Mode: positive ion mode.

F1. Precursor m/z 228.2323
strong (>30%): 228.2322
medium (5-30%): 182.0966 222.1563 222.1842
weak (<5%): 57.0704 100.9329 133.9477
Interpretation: Ion formula C14H30NO+; adduct and structure open. This scan alone may not settle the call. RT = 170 s

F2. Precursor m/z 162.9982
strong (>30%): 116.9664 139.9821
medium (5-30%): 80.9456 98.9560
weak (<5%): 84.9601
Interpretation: Likely inorganic or metal-containing ion. Estimated probability 0.80. RT = 164 s

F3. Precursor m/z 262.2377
strong (>30%): 88.0761 [C4H10NO+ (loss of C10H22O2)] 200.2008 [C12H26NO+ (loss of C2H6O2)] 262.2377 [C14H32NO3+ precursor]
medium (5-30%): 68.9987 70.0657 [C4H8N+ (loss of C10H24O3)] 102.0917 [C5H12NO+ (loss of C9H20O2)] 107.0492 116.0534 150.1101 221.2552 221.8481 221.8690 221.8909 244.2273 [C14H30NO2+ (loss of H2O)]
Interpretation: Tentatively 2-[2-(2-hydroxyethoxy)ethyl-octylamino]ethanol, CCCCCCCCN(CCO)CCOCCO (C14H31NO3, [M+H]+). Estimated probability 0.67. RT = 153 s.
Chance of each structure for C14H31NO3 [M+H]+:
2-[2-(2-hydroxyethoxy)ethyl-octylamino]ethanol, CCCCCCCCN(CCO)CCOCCO (0.67)
none of these (0.33)

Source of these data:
Listed for the study as a whole: Botrytis cinerea, Bacillus subtilis
Mass spectrometer: Q Exactive HF
Method: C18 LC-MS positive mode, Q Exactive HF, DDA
Title: Botrytis-Bacillus - Interaction
Keywords: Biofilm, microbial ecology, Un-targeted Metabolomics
